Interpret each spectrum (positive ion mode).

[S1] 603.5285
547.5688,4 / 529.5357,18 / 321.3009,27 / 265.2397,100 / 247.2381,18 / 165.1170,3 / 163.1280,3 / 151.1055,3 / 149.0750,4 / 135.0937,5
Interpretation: The ion is C39H71O4+. This scan alone may not settle the call. Some main peaks are unassigned, so the spectrum may be mixed. RT = 2691 s

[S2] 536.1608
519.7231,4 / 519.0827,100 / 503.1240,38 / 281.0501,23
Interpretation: Likely siloxane background ion. This scan alone may not settle the call. RT = 2461 s

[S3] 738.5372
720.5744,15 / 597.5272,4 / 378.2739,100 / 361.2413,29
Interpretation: The ion is C42H77NO7P+. Likely class: Glycerophospholipids. This scan alone may not settle the call. RT = 2748 s.
Fragment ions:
- 378.2739 C19H41NO4P+

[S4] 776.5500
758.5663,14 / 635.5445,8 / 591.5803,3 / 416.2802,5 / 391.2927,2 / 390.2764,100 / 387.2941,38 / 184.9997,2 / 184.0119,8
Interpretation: Tentative composition C45H79NO7P+. Likely class: Glycerophospholipids. This scan alone may not settle the call. RT = 2663 s.
Fragment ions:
- 390.2764 C27H36NO+

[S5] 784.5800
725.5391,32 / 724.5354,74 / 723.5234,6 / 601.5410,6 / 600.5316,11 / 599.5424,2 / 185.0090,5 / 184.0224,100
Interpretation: Tentatively the lipid PC 36:3 (C44H82NO8P, [M+H]+). RT = 2654 s.
Fragment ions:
- 184.0224 C7H6NO5+
- 600.5316 C39H70NO3+
- 724.5354 C42H77O7P+•

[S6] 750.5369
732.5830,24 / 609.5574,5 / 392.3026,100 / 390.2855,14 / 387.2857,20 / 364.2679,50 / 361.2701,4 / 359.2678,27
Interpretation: Tentative composition C43H77NO7P+. RT = 2720 s.
Fragment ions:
- 359.2678 C20H40O3P+
- 387.2857 C25H39O3+
- 609.5574 C42H73O2+

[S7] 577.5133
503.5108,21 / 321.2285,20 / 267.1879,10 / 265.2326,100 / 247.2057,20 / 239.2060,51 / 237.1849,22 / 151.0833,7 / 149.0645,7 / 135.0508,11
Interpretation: Tentative composition C37H69O4+. This scan alone may not settle the call. RT = 2730 s

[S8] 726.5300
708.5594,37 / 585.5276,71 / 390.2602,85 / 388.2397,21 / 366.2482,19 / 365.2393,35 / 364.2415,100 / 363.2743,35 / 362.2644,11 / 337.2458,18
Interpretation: Tentative composition C41H75NO7P+. The selected precursor is its M+2 isotope peak. RT = 2693 s

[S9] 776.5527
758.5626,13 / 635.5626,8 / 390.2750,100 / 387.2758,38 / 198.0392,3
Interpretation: Tentative composition C45H79NO7P+. This scan alone may not settle the call. RT = 2601 s.
Fragment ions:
- 387.2758 C24H37NO3+•

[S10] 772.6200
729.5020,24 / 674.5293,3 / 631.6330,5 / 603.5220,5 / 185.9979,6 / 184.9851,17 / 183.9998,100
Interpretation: Tentative composition C44H87NO7P+. RT = 2675 s.
Fragment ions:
- 183.9998 C3H7NO6P+
- 184.9851 C6H4NO4P+•
- 631.6330 C43H83O2+

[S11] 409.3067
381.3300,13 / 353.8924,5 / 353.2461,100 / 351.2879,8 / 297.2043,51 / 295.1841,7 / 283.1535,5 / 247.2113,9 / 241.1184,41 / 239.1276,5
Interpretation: Tentative composition C28H41O2+. This scan alone may not settle the call. Some main peaks are unassigned, so the spectrum may be mixed. RT = 2444 s

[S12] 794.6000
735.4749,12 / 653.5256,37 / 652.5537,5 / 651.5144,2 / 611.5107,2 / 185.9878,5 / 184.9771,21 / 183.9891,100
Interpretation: Tentative composition C46H85NO7P+. This scan alone may not settle the call. RT = 2424 s

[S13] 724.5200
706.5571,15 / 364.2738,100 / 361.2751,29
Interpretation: Tentative composition C41H75NO7P+. Likely class: Glycerophospholipids. RT = 2773 s.
Fragment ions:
- 361.2751 C26H35N+•

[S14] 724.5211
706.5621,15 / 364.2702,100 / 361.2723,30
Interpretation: Tentative composition C41H75NO7P+. Likely class: Glycerophospholipids. RT = 2583 s.
Fragment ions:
- 361.2723 C23H37O3+

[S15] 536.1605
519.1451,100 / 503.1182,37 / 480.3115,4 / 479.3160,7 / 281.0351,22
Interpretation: Likely siloxane background ion. This scan alone may not settle the call. RT = 2528 s

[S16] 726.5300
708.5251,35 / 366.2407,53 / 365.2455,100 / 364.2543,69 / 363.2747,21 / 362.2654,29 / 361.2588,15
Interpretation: Tentative composition C41H75NO7P+. The selected precursor is its M+2 isotope peak. RT = 2559 s

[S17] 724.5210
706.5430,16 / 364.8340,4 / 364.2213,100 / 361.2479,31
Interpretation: The ion is C41H75NO7P+. Likely class: Glycerophospholipids. This scan alone may not settle the call. RT = 2647 s.
Fragment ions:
- 361.2479 C19H38O4P+
- 364.2213 C17H35NO5P+

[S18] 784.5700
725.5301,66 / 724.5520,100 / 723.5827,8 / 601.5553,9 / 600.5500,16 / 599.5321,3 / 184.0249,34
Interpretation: Tentative composition C42H82NNaO8P+. The selected precursor is its M+2 isotope peak. RT = 2589 s

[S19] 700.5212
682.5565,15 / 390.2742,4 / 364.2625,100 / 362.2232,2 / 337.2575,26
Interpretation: Tentative composition C39H75NO7P+. Likely class: Glycerophospholipids. RT = 2682 s.
Fragment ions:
- 364.2625 C25H34NO+
- 390.2742 C20H41NO4P+

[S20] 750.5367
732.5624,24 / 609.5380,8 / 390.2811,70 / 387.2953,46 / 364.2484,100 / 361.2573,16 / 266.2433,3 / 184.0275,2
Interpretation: Tentative composition C43H77NO7P+. RT = 2657 s

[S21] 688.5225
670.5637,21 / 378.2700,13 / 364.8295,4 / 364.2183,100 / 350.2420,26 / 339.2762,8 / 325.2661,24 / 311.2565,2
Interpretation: Tentative composition C38H75NO7P+. This scan alone may not settle the call. RT = 2740 s

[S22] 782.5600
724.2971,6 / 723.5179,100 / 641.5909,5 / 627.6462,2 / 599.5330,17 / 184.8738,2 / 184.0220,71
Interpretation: The ion is C42H82NNaO8P+. This scan alone may not settle the call. RT = 2547 s

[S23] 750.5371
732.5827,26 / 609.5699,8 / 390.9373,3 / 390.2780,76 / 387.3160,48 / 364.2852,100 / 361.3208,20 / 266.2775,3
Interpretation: Tentative composition C43H77NO7P+. Likely class: Glycerophospholipids. This scan alone may not settle the call. RT = 2595 s.
Fragment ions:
- 390.2780 C27H36NO+

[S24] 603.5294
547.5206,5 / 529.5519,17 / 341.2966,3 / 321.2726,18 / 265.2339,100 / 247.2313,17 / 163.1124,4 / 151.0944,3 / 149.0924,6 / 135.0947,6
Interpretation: The ion is C39H71O4+. This scan alone may not settle the call. Some main peaks are unassigned, so the spectrum may be mixed. RT = 2763 s

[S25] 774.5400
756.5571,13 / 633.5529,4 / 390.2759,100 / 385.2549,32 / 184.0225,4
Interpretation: Tentative composition C45H77NO7P+. RT = 2486 s.
Fragment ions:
- 390.2759 C27H36NO+

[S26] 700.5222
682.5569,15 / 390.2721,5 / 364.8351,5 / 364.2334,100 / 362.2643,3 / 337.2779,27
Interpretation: Tentative composition C39H75NO7P+. RT = 2618 s

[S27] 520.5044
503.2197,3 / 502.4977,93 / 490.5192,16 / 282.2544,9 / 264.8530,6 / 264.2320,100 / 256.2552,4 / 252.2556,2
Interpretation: The ion is C34H66NO2+. This scan alone may not settle the call. RT = 2638 s

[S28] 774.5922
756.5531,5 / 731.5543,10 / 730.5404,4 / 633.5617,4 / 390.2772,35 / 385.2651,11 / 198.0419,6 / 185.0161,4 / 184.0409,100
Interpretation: Tentative composition C43H85NO8P+. This scan alone may not settle the call. RT = 2653 s

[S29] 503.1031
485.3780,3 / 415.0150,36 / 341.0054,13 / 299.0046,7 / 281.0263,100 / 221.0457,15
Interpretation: Likely siloxane background ion. This scan alone may not settle the call. RT = 2482 s

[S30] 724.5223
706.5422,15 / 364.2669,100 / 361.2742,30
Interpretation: Tentative composition C41H75NO7P+. RT = 2710 s

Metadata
Sample origin: Homo sapiens
Instrument: LTQ Orbitrap Velos
Preparation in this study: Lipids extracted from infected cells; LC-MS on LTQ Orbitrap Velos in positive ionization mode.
Strain: 2B4
Dose: MOI 5
Material: cells
Method: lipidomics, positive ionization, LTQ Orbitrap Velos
Treatment: icSARS-CoV delta ORF6 mutant infection
Time: 60 h post-infection
Dataset: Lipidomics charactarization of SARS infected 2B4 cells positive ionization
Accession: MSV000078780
